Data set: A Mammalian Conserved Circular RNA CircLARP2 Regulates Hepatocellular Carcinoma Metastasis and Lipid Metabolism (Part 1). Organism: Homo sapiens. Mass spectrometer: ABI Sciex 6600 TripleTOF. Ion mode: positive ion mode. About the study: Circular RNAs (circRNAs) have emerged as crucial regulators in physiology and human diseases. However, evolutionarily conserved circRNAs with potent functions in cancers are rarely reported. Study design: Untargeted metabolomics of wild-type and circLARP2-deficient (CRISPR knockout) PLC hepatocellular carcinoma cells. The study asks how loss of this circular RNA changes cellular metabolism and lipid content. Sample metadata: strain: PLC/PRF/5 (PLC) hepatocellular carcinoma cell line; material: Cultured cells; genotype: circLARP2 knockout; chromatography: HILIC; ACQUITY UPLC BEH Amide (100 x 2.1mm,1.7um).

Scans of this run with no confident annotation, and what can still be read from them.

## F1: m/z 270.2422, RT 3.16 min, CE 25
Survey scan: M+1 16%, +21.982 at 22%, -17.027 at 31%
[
270.2434|94 <C16H32NO2+ precursor>
252.2036|100
242.2477|20 <C15H32NO+ (CO lost)>
234.1925|20
228.1954|87 <C13H26NO2+ (C3H6 lost)>
217.1946|18 <C16H25+ (2 H2O + NH3 lost)>
216.1823|23
211.1688|31 <C13H23O2+ (C3H9N lost)>
193.1583|69 <C13H21O+ (C3H11NO lost)>
175.1476|92 <C13H19+ (C3H13NO2 lost)>
135.1168|16 <C10H15+>
135.0028|16
109.1012|44 <C8H13+>
97.1015|31 <C7H13+>
95.0858|44 <C7H11+>
90.9767|17
83.0859|29 <C6H11+>
81.0704|30 <C6H9+>
]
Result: The ion is C16H32NO2+.

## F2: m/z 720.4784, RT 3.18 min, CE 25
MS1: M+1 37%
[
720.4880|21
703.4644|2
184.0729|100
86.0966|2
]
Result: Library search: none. Candidate ion formulas, none certain: C37H71NO10P+ (score 0.51, explains 69%). The first would be C37H70NO10P as [M+H]+.

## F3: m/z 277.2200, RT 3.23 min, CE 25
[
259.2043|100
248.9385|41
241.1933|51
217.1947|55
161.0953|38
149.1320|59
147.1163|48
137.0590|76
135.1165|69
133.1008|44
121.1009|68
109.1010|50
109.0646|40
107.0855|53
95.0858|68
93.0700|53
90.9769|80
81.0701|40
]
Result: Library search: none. No confident formula.

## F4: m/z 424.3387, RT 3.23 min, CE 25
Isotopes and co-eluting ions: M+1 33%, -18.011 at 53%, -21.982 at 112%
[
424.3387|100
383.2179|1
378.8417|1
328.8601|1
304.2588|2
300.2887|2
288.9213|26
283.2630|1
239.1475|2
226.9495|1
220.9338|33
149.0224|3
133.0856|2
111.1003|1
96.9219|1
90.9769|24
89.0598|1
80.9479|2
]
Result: Tentative composition C23H47NNaO4+. Another ion of the same compound would help confirm this.

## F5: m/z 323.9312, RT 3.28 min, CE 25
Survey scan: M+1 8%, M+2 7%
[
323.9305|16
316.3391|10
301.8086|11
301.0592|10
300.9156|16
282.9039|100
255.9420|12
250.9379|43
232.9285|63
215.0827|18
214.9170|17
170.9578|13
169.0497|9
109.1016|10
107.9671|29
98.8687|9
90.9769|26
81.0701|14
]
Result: Reads as inorganic or metal-containing ion.

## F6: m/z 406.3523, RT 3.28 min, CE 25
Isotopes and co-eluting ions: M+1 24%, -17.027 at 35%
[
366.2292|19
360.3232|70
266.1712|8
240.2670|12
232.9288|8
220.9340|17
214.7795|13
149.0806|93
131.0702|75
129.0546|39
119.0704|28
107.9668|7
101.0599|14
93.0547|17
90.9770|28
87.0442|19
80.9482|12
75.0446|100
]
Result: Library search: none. Candidate ion formulas, none certain: C22H48NO5+ (score 0.83, explains 65%). The first would be C22H44O5 as [M+NH4]+. Under C22H48NO5+: peaks explained: 149.0806 C6H13O4+, 131.0702 C6H11O3+, 129.0546 C6H9O3+, 119.0704 C5H11O3+, 101.0599 C5H9O2+, 93.0547 C3H9O3+, 87.0442 C4H7O2+, 75.0446 C3H7O2+.

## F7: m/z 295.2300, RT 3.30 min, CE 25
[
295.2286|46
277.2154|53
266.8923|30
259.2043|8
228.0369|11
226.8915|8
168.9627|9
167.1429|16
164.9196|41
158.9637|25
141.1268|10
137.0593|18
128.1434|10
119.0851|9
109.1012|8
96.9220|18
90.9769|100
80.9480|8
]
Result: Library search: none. No confident formula.

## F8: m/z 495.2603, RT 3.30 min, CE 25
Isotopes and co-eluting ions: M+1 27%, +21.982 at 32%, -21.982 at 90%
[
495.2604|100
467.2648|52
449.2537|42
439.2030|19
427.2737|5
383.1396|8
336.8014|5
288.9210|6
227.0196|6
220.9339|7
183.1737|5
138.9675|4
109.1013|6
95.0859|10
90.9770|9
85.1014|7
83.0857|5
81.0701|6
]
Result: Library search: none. No confident formula. Fragments with one fitting formula: 109.1013 C8H13+, 95.0859 C7H11+, 85.1014 C6H13+, 83.0857 C6H11+, 81.0701 C6H9+.

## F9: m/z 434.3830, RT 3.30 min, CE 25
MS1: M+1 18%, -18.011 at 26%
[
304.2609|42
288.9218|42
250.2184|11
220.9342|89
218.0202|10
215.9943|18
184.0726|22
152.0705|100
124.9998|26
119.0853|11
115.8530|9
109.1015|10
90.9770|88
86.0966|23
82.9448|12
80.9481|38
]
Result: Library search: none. No confident formula. Fragments with one fitting formula: 152.0705 C8H10NO2+, 119.0853 C9H11+, 109.1015 C8H13+, 86.0966 C5H12N+.

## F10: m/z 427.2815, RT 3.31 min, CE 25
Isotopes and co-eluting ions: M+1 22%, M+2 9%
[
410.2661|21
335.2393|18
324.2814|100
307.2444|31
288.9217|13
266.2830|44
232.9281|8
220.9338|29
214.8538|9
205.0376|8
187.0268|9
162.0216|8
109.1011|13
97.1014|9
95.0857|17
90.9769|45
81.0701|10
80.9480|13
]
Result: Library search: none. No confident formula. Fragments with one fitting formula: 109.1011 C8H13+, 97.1014 C7H13+, 95.0857 C7H11+, 81.0701 C6H9+.

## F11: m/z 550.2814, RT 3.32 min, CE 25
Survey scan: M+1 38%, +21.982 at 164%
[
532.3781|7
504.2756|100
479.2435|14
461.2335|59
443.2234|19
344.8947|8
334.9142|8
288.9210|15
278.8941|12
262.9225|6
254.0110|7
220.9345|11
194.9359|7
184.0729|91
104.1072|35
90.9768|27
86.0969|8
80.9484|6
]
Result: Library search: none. No confident formula. Fragments with one fitting formula: 104.1072 C5H14NO+, 86.0969 C5H12N+. Possible markers: 104.1072 (choline).

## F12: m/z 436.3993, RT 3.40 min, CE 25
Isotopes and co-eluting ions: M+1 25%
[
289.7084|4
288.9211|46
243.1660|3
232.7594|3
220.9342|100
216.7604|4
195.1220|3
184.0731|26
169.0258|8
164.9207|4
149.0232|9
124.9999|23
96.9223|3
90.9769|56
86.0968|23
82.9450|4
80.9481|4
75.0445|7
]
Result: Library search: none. No confident formula. Fragments with one fitting formula: 86.0968 C5H12N+, 75.0445 C3H7O2+.

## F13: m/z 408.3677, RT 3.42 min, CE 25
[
266.1717|17
250.1773|100
236.1615|18
221.1745|26 <C11H25O4+>
220.9343|13
206.1514|18
192.1353|14
178.1196|19
167.0915|10 <C6H15O5+>
164.1040|15
150.0890|13
149.0798|13
131.0704|11 <C6H11O3+>
94.0268|31
90.9769|32
81.0189|93 <CH5O4+>
80.9483|48
75.0445|21 <C3H7O2+>
]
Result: Likely formula C22H46O5 ([M+NH4]+, ion C22H50NO5+). The spectrum may be mixed.
Structure candidates for C22H46O5 [M+NH4]+, most likely first: 41% 2-[2-[2-(2-tetradecoxyethoxy)ethoxy]ethoxy]ethanol, CCCCCCCCCCCCCCOCCOCCOCCOCCO; 59% not listed

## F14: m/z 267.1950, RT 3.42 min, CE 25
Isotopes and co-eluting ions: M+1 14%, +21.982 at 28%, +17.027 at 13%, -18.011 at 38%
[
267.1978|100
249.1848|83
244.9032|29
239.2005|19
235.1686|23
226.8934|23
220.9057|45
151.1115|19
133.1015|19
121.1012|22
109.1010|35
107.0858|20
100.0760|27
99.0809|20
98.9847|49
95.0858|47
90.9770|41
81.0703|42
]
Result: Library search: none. No confident formula. Neutral losses: H2O to 249.1848, CO to 239.2005, CH4O to 235.1686. Fragments with one fitting formula: 151.1115 C10H15O+, 133.1015 C10H13+, 121.1012 C9H13+, 109.1010 C8H13+, 107.0858 C8H11+, 99.0809 C6H11O+, 95.0858 C7H11+, 81.0703 C6H9+.

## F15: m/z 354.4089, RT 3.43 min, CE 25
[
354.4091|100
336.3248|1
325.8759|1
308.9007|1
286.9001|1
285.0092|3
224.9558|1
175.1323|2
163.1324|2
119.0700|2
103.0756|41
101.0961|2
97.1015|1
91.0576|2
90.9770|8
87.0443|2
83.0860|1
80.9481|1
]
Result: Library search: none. No confident formula. Fragments with one fitting formula: 103.0756 C5H11O2+, 87.0443 C4H7O2+. The spectrum may be mixed.

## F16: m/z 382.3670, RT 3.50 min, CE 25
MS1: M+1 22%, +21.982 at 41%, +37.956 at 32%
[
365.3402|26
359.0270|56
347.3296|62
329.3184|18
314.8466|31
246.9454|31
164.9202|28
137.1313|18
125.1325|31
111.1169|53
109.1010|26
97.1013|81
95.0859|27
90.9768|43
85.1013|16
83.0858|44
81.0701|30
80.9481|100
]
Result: Likely formula C24H44O2 ([M+NH4]+, ion C24H48NO2+).

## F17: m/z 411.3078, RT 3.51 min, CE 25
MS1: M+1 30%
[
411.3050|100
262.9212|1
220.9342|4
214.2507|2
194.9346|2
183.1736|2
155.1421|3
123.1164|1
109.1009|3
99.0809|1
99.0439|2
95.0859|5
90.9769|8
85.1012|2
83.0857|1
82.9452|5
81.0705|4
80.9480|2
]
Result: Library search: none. No confident formula. Fragments with one fitting formula: 109.1009 C8H13+, 99.0809 C6H11O+, 99.0439 C5H7O2+, 95.0859 C7H11+, 85.1012 C6H13+, 83.0857 C6H11+.

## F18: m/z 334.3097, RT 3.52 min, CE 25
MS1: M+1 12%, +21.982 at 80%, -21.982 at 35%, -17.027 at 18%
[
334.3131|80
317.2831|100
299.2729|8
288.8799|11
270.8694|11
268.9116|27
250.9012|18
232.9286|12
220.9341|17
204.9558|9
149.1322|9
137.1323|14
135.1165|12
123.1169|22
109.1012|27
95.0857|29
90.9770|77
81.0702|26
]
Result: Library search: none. No confident formula. Neutral losses: NH3 to 317.2831. Fragments with one fitting formula: 149.1322 C11H17+, 137.1323 C10H17+, 135.1165 C10H15+, 123.1169 C9H15+, 109.1012 C8H13+, 95.0857 C7H11+, 81.0702 C6H9+.

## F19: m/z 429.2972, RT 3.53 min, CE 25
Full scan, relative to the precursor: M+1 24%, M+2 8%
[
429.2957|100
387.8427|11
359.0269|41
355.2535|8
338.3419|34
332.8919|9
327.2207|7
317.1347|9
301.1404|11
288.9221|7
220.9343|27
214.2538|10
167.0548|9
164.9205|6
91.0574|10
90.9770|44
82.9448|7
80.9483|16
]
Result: The ion is C22H46KO5+. Another ion of the same compound would help confirm this.

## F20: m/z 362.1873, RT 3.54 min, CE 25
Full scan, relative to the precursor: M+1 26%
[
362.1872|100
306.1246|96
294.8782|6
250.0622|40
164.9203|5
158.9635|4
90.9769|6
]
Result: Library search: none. Candidate ion formulas, none certain: C20H29NO3P+ (score 0.33, explains 50%). Neutral losses: C4H8 to 306.1246.

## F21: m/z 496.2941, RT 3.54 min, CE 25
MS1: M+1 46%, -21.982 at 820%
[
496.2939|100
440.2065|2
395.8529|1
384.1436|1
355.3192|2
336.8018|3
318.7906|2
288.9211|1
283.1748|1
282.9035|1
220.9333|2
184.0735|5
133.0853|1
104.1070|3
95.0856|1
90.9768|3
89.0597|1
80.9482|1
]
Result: Tentative composition C28H44NNaO3P+. Another ion of the same compound would help confirm this.

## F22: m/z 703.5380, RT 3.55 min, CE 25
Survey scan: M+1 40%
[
184.0730|100 <C5H15NO4P+>
86.0967|2
]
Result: Tentatively the lipid SM 33:2;O3 (C38H75N2O7P, [M+H]+).

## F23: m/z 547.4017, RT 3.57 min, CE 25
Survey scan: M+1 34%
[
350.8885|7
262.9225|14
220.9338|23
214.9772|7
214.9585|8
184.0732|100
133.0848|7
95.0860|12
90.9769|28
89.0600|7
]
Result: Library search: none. Candidate ion formulas, none certain: C30H59O6S+ (score 0.15, explains 40%). Fragments with one fitting formula: 95.0860 C7H11+, 89.0600 C4H9O2+.

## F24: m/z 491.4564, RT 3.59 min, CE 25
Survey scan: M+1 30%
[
474.4295|6 <C31H56NO2+ (NH3 lost)>
474.3132|6
418.2510|7
362.1855|10
355.8356|4
227.2112|33 <C13H27N2O+>
210.1847|100 <C13H24NO+>
95.0858|2
90.9771|8
81.0700|2
]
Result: Likely formula C31H58N2O2 ([M+H]+, ion C31H59N2O2+).

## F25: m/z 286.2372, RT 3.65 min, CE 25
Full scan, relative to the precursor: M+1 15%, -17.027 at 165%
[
269.2104|72 <C16H29O3+ (NH3 lost)>
251.2000|100 <C16H27O2+ (H2O + NH3 lost)>
240.9104|7
233.1889|15
228.0360|4
226.1793|6 <C13H24NO2+ (C3H8O lost)>
223.2054|12 <C15H27O+ (CH5NO2 lost)>
215.1790|9 <C16H23+ (H9NO3 lost)>
214.0522|5
205.1943|9 <C15H25+ (CH7NO3 lost)>
155.1430|11 <C10H19O+>
141.1270|16 <C9H17O+>
121.1009|5 <C9H13+>
113.0956|4 <C7H13O+>
95.0854|5 <C7H11+>
90.9766|5
81.0700|5 <C6H9+>
80.9479|7
]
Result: Likely formula C16H28O3 ([M+NH4]+, ion C16H32NO3+).
